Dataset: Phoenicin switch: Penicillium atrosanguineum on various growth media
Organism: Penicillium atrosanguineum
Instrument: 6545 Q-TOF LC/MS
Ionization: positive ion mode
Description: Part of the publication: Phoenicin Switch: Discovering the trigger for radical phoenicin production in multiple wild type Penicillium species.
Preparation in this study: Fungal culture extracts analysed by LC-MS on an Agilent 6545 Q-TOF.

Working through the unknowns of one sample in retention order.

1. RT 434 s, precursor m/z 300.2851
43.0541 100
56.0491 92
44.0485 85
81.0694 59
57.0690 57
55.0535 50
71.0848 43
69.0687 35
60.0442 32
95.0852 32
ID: Small ions: 95.0852 C7H11+, 81.0694 C6H9+, 71.0848 C5H11+, 69.0687 C5H9+, 60.0442 C2H6NO+, 57.0690 C4H9+, 56.0491 C3H6N+, 55.0535 C4H7+, 44.0485 C2H6N+, 43.0541 C3H7+.

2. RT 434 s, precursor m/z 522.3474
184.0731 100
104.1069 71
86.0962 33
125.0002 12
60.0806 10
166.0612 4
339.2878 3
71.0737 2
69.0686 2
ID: Small ions: 104.1069 C5H14NO+, 86.0962 C5H12N+, 60.0806 C3H10N+.

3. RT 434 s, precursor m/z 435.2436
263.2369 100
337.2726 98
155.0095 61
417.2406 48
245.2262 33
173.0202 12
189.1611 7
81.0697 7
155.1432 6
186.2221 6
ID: Small ions: 155.1432 C10H19O+, 81.0697 C6H9+.

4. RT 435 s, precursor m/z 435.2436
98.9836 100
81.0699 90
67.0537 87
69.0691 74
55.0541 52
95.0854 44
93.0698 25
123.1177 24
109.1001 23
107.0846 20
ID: Small ions: 95.0854 C7H11+, 93.0698 C7H9+, 81.0699 C6H9+, 69.0691 C5H9+, 67.0537 C5H7+, 55.0541 C4H7+.

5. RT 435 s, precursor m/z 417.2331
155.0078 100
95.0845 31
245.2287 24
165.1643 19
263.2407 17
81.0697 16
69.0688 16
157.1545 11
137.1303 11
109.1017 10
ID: Small ions: 165.1643 C12H21+, 109.1017 C8H13+, 81.0697 C6H9+, 69.0688 C5H9+.

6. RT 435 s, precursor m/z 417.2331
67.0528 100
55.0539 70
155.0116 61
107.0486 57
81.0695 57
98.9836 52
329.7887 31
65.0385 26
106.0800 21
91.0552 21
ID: Small ions: 91.0552 C7H7+, 81.0695 C6H9+, 65.0385 C5H5+, 55.0539 C4H7+.

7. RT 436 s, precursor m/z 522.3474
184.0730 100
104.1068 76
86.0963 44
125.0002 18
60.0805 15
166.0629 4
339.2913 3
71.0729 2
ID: Small ions: 104.1068 C5H14NO+, 86.0963 C5H12N+, 60.0805 C3H10N+.

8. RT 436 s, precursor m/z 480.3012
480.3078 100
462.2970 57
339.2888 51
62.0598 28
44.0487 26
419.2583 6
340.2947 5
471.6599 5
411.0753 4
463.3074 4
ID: Small ions: 62.0598 C2H8NO+, 44.0487 C2H6N+.

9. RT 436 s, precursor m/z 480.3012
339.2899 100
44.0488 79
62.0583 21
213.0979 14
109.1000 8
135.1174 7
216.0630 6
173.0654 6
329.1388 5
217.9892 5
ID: Small ions: 135.1174 C10H15+, 44.0488 C2H6N+.

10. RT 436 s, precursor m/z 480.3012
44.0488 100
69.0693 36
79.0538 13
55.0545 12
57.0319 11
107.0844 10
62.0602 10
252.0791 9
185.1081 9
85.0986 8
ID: Small ions: 79.0538 C6H7+, 69.0693 C5H9+, 62.0602 C2H8NO+, 55.0545 C4H7+, 44.0488 C2H6N+.

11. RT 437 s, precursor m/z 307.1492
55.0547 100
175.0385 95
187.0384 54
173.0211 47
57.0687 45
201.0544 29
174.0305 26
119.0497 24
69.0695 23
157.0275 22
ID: Small ions: 69.0695 C5H9+, 57.0687 C4H9+, 55.0547 C4H7+.

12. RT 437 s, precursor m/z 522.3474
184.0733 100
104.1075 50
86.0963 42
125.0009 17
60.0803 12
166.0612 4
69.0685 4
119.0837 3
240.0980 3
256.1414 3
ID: Small ions: 104.1075 C5H14NO+, 86.0963 C5H12N+, 60.0803 C3H10N+.

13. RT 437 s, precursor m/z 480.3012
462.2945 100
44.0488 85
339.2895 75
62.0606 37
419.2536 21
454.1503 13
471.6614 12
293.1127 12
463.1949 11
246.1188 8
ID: Small ions: 62.0606 C2H8NO+, 44.0488 C2H6N+.

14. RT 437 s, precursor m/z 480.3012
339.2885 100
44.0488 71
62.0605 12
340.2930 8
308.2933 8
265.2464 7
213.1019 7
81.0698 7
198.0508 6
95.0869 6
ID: Small ions: 81.0698 C6H9+, 62.0605 C2H8NO+, 44.0488 C2H6N+.

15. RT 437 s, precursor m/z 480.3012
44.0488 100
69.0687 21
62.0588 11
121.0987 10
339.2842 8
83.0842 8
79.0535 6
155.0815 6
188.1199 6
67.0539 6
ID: Small ions: 79.0535 C6H7+, 69.0687 C5H9+, 67.0539 C5H7+, 44.0488 C2H6N+.

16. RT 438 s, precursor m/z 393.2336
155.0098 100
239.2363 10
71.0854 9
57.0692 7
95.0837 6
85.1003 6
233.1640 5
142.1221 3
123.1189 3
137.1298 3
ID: Small ions: 85.1003 C6H13+, 71.0854 C5H11+, 57.0692 C4H9+.

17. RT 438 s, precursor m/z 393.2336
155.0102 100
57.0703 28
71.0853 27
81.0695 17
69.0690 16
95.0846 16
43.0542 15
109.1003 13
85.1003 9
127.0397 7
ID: Small ions: 127.0397 C6H7O3+, 109.1003 C8H13+, 85.1003 C6H13+, 81.0695 C6H9+, 71.0853 C5H11+, 69.0690 C5H9+, 57.0703 C4H9+, 43.0542 C3H7+.

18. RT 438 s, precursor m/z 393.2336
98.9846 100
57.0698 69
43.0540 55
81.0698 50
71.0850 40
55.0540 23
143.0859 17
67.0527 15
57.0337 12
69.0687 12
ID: Small ions: 143.0859 C11H11+, 81.0698 C6H9+, 71.0850 C5H11+, 69.0687 C5H9+, 57.0698 C4H9+, 57.0337 C3H5O+, 55.0540 C4H7+, 43.0540 C3H7+.

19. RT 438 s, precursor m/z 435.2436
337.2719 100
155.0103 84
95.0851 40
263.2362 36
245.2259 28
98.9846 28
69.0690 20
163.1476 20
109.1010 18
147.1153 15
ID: Small ions: 163.1476 C12H19+, 109.1010 C8H13+, 95.0851 C7H11+, 69.0690 C5H9+.

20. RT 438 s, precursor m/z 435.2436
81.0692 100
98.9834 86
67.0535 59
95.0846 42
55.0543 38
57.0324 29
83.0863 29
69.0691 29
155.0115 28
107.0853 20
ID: Small ions: 107.0853 C8H11+, 83.0863 C6H11+, 81.0692 C6H9+, 69.0691 C5H9+, 67.0535 C5H7+, 57.0324 C3H5O+, 55.0543 C4H7+.

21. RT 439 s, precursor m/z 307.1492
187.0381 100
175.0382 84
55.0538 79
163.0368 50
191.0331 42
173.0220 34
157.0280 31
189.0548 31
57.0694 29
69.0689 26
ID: Best ion formula, uncertain: C15H24NaO5+. This spectrum alone may not be enough to confirm it.

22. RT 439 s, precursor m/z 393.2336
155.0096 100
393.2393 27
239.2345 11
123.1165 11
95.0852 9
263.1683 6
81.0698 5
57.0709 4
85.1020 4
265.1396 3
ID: Small ions: 123.1165 C9H15+, 95.0852 C7H11+.

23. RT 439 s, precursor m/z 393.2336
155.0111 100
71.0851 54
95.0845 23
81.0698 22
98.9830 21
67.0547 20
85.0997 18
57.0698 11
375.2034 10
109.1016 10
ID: Small ions: 109.1016 C8H13+, 81.0698 C6H9+, 71.0851 C5H11+, 67.0547 C5H7+, 57.0698 C4H9+.

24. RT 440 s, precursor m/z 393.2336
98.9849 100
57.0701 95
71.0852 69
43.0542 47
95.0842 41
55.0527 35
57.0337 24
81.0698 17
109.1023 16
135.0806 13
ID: Small ions: 135.0806 C9H11O+, 81.0698 C6H9+, 71.0852 C5H11+, 57.0701 C4H9+, 57.0337 C3H5O+, 43.0542 C3H7+.

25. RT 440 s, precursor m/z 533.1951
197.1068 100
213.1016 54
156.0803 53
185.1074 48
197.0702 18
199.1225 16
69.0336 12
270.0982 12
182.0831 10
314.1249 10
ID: Small ions: 156.0803 C11H10N+. Ranked ion formulas (unconfirmed): C22H33N2O13+ (93% of fragment height).

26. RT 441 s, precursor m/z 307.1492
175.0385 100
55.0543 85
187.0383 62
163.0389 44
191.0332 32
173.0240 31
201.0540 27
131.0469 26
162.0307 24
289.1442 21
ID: Small ions: 55.0543 C4H7+.

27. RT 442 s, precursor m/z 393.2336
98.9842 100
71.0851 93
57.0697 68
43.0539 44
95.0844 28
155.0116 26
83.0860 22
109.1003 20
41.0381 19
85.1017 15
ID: Small ions: 109.1003 C8H13+, 85.1017 C6H13+, 83.0860 C6H11+, 71.0851 C5H11+, 57.0697 C4H9+, 43.0539 C3H7+, 41.0381 C3H5+.

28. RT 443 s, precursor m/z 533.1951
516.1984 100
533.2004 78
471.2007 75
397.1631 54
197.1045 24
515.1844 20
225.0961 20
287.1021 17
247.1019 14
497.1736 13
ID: Neutral losses: H2O to 515.1844, 2 H2O to 497.1736.

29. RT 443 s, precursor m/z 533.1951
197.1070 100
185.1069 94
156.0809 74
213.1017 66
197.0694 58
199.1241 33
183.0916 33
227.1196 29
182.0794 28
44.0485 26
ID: Small ions: 156.0809 C11H10N+, 44.0485 C2H6N+.

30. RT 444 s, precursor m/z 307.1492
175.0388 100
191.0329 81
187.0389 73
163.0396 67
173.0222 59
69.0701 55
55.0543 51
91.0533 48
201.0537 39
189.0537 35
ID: Small ions: 69.0701 C5H9+, 55.0543 C4H7+.
